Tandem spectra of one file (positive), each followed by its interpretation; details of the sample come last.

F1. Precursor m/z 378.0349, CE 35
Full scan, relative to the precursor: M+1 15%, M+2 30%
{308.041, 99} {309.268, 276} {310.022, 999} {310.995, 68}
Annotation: Likely inorganic or metal-containing ion. This scan alone may not settle the call. (p = 0.78). It comes off at 1547 s.

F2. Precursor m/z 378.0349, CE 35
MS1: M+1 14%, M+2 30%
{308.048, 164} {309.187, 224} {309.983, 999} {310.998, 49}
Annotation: Likely inorganic or metal-containing ion. This scan alone may not settle the call. (p = 0.78). It comes off at 1541 s.

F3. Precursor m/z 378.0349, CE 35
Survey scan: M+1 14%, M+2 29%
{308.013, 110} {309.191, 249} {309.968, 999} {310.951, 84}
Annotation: Likely inorganic or metal-containing ion. This scan alone may not settle the call. (p = 0.78). It comes off at 1530 s.

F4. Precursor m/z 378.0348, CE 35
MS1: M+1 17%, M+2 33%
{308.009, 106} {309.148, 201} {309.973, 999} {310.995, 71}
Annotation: Likely inorganic or metal-containing ion. This scan alone may not settle the call. (p = 0.78). It comes off at 1521 s.

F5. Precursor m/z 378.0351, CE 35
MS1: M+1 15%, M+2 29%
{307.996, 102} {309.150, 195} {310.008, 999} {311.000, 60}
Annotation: Likely inorganic or metal-containing ion. This scan alone may not settle the call. (p = 0.78). It comes off at 1534 s.

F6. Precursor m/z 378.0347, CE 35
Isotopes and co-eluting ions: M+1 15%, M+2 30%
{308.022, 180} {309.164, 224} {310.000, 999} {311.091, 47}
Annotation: Likely inorganic or metal-containing ion. This scan alone may not settle the call. (p = 0.78). It comes off at 1538 s.

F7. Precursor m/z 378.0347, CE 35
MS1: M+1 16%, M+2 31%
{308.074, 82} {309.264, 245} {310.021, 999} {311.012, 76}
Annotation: Likely inorganic or metal-containing ion. This scan alone may not settle the call. (p = 0.78). It comes off at 1536 s.

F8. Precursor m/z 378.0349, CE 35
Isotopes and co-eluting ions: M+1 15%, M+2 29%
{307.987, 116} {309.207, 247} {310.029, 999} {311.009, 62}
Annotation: Likely inorganic or metal-containing ion. This scan alone may not settle the call. (p = 0.78). It comes off at 1504 s.

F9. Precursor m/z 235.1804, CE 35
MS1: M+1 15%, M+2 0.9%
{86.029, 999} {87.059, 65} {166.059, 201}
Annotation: Tentative composition C14H23N2O+. Much of the strong signal is not assigned to this ion. It comes off at 1527 s.

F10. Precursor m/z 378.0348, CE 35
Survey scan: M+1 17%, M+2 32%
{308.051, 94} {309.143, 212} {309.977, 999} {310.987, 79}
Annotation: Likely inorganic or metal-containing ion. (p = 0.80). It comes off at 1512 s.

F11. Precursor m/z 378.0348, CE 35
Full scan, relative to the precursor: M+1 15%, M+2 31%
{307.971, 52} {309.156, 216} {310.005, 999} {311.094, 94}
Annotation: Likely inorganic or metal-containing ion. This scan alone may not settle the call. (p = 0.78). It comes off at 1523 s.

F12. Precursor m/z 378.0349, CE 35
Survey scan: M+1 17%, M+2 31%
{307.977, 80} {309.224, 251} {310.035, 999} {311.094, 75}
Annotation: Likely inorganic or metal-containing ion. This scan alone may not settle the call. (p = 0.78). It comes off at 1527 s.

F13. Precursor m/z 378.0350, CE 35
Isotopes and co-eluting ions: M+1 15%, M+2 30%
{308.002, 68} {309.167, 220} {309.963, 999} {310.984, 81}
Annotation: Likely inorganic or metal-containing ion. (p = 0.65). It comes off at 1519 s.

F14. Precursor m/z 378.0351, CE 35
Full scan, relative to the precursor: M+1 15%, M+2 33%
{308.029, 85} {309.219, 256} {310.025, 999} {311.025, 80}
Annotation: Likely inorganic or metal-containing ion. This scan alone may not settle the call. (p = 0.78). It comes off at 1514 s.

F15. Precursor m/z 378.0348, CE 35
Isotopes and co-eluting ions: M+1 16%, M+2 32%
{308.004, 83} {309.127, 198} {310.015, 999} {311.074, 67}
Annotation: Likely inorganic or metal-containing ion. This scan alone may not settle the call. (p = 0.78). It comes off at 1545 s.

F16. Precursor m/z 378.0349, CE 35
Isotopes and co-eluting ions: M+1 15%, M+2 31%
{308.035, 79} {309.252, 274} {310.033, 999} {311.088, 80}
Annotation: Likely inorganic or metal-containing ion. This scan alone may not settle the call. (p = 0.78). It comes off at 1508 s.

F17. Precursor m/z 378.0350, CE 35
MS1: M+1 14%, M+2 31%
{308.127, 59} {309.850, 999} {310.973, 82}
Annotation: Likely inorganic or metal-containing ion. This scan alone may not settle the call. (p = 0.78). It comes off at 1510 s.

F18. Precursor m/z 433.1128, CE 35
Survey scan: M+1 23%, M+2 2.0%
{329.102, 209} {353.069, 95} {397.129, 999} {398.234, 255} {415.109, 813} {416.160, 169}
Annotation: Tentative composition C21H21O10+. Much of the strong signal is not assigned to this ion. It comes off at 1541 s.

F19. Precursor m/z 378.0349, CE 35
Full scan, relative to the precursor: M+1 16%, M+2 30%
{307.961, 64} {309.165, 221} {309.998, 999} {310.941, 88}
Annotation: Likely inorganic or metal-containing ion. This scan alone may not settle the call. (p = 0.78). It comes off at 1518 s.

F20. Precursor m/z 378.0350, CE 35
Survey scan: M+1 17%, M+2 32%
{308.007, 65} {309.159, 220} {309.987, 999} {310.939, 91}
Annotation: Likely inorganic or metal-containing ion. (p = 0.80). It comes off at 1528 s.

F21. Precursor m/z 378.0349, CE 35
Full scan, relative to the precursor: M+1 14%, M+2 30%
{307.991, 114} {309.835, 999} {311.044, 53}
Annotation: Likely inorganic or metal-containing ion. This scan alone may not settle the call. (p = 0.78). It comes off at 1532 s.

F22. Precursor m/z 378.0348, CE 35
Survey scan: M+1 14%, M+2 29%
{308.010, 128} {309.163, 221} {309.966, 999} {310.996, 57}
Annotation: Likely inorganic or metal-containing ion. (p = 0.80). It comes off at 1544 s.

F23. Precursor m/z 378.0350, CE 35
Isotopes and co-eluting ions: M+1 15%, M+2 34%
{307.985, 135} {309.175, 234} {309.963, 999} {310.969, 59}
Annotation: Likely inorganic or metal-containing ion. This scan alone may not settle the call. (p = 0.78). It comes off at 1540 s.

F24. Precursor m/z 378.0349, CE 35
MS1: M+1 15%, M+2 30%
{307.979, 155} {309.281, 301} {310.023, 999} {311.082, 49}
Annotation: Likely inorganic or metal-containing ion. This scan alone may not settle the call. (p = 0.78). It comes off at 1515 s.

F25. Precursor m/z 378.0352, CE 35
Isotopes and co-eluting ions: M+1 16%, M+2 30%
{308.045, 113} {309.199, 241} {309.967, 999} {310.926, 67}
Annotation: Likely inorganic or metal-containing ion. This scan alone may not settle the call. (p = 0.78). It comes off at 1506 s.

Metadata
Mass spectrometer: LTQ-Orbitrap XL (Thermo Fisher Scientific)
Sample metadata: blank injection
Dataset: Comparison of fruit metabolites among developmental stages of Jatropha curcas
Repository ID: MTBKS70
